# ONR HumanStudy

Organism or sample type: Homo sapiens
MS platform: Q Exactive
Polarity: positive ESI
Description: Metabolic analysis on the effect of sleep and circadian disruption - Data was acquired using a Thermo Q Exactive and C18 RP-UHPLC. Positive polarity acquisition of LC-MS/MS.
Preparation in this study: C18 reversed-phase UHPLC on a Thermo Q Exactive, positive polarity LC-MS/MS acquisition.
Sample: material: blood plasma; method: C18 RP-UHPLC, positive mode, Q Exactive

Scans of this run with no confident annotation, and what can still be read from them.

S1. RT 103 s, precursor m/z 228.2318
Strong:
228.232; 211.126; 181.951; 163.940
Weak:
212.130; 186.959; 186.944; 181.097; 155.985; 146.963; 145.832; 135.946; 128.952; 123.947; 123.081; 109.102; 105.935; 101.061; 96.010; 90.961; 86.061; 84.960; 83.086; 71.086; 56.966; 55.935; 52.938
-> Reads as inorganic or metal-containing ion. This scan alone may not settle the call. (p = 0.77)

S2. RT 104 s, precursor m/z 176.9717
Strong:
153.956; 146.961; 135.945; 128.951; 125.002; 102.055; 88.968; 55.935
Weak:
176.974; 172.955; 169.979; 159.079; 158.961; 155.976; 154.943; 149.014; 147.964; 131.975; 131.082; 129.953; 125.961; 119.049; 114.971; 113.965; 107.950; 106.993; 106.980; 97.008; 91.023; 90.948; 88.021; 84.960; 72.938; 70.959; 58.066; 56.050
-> Reads as inorganic or metal-containing ion. (p = 0.80)

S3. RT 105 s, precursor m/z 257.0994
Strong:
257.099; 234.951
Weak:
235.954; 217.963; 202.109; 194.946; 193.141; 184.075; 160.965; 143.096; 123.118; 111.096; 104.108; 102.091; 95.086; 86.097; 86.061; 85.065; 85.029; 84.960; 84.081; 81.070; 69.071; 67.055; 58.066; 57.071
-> Best ion formula, uncertain: C10H18NaO6+.

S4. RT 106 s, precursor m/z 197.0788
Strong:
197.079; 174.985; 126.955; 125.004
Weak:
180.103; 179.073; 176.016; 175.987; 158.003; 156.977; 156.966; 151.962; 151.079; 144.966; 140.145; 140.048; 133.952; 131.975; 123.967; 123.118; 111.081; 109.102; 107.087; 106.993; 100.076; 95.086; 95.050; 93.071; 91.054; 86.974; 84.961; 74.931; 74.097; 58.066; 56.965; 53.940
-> Best ion formula, uncertain: C8H14NaO4+. The call may need more than this one scan. Much of the strong signal is not assigned to this ion.

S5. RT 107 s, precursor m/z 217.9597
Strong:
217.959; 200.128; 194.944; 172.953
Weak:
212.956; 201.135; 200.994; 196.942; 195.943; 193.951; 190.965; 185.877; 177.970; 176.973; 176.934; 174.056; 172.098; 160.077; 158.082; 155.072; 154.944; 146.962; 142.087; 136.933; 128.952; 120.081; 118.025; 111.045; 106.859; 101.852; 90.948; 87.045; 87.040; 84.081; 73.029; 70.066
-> Reads as inorganic or metal-containing ion. (p = 0.80)

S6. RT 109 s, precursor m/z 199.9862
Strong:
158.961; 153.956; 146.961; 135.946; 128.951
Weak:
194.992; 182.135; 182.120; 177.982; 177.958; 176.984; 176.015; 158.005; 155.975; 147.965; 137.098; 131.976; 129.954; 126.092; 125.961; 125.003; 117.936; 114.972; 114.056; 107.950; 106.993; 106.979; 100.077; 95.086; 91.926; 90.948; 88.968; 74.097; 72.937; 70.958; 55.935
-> Reads as inorganic or metal-containing ion. (p = 0.80)

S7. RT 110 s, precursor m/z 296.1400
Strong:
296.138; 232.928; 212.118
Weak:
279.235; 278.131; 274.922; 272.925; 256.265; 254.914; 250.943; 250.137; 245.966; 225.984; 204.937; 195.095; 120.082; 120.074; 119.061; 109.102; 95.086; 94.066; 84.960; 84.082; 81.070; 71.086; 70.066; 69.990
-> Fragments with one fitting formula: 109.102 C8H13+, 94.066 C6H8N+, 81.070 C6H9+, 71.086 C5H11+, 70.066 C4H8N+.

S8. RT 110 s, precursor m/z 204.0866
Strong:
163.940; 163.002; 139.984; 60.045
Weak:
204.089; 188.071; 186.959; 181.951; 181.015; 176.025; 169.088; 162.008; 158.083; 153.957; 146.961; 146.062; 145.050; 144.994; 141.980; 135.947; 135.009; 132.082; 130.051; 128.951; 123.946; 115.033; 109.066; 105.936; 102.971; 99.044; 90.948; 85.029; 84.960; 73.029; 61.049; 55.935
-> Best ion formula, uncertain: C8H14NO5+. The call may need more than this one scan. Much of the strong signal is not assigned to this ion.

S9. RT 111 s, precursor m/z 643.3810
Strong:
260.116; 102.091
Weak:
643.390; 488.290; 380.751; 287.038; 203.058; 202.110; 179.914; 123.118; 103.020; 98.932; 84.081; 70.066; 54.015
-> Fragments with one fitting formula: 84.081 C5H10N+, 70.066 C4H8N+.

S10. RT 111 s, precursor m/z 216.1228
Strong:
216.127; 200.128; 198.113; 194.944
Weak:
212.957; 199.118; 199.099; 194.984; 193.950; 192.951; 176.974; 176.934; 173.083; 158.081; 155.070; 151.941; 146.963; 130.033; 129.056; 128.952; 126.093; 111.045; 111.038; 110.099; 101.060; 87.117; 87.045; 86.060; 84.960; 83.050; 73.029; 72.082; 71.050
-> Neutral losses: H2O to 198.113. Fragments with one fitting formula: 86.060 C4H8NO+.

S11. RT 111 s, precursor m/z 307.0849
Strong:
307.085 [C13H15N4O3S+ precursor]; 204.044 [C6H10N3O3S+ (C7H5N lost)]; 124.087 [C6H10N3+ (*Nc1nc(C)cc(C)n1)]
Weak:
280.999; 262.989; 242.111; 241.108 [C13H13N4O+ (H2O2S lost)]; 217.038; 213.114; 206.038; 205.046; 199.028 [C6H7N4O2S+ (C7H8O lost)]; 186.033; 186.002; 185.010; 184.006 [C7H6NO3S+ (*S(=O)(=O)c1ccc(NC=O)cc1)]; 181.017 [C6H5N4OS+ (C7H10O2 lost)]; 149.055; 148.051 [C7H6N3O+ (C6H9NO2S lost)]; 138.055 [C7H8NO2+ (C6H7N3OS lost)]; 137.043; 136.039 [C7H6NO2+ (C6H9N3OS lost)]; 125.091; 125.071; 123.079 [C6H9N3+•]; 122.071 [C6H8N3+ (*Nc1nc(C)cc(C)n1)]; 122.060; 121.048; 120.044 [C7H6NO+ (*c1ccc(NC=O)cc1)]; 108.044 [C6H6NO+ (C7H9N3O2S lost)]; 96.068; 95.060; 93.033 [C6H5O+]; 92.049; 81.045; 65.039 [C5H5+]
-> Likely Cc1cc(C)nc(NS(=O)(=O)c2ccc(NC=O)cc2)n1 (C13H14N4O3S, [M+H]+). (p = 0.73).
Ranked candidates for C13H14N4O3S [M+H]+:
73% Cc1cc(C)nc(NS(=O)(=O)c2ccc(NC=O)cc2)n1
27% not listed

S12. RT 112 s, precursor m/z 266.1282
Strong:
266.128 [C16H16N3O+ precursor]; 195.092 [C13H11N2+ (C3H5NO lost)]
Weak:
238.133; 220.906; 199.028; 196.095; 120.081
-> Ion C16H16N3O+, likely [M+H]+ of C16H15N3O; structure open. (p = 0.86)

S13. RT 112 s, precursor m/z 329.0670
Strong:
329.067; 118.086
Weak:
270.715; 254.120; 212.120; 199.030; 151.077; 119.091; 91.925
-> Composition C13H14N4NaO3S+; not identified further. This ion alone may not settle the call.

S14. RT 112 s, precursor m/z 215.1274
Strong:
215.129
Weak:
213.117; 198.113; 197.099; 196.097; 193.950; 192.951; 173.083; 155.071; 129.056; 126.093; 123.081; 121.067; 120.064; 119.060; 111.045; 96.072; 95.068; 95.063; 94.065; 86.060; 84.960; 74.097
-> Best ion formula, uncertain: C11H19O4+. This ion alone may not settle the call.

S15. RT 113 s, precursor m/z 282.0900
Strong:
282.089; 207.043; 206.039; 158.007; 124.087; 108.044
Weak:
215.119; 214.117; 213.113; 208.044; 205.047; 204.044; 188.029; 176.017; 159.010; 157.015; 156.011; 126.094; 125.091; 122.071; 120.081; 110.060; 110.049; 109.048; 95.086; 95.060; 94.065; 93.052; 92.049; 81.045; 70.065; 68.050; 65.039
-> Fragments with one fitting formula: 92.049 C6H6N+. Tentative formulas, best first: C12H16N3O3S+ 0.49.

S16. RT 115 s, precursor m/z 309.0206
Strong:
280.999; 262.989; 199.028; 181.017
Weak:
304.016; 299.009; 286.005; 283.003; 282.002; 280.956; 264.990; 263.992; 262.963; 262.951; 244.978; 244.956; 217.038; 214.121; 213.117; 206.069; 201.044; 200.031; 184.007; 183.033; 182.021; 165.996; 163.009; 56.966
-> Probably not a sample metabolite as such: calcium adduct ion, CaC11H13N2O4S+. (p = 0.67)
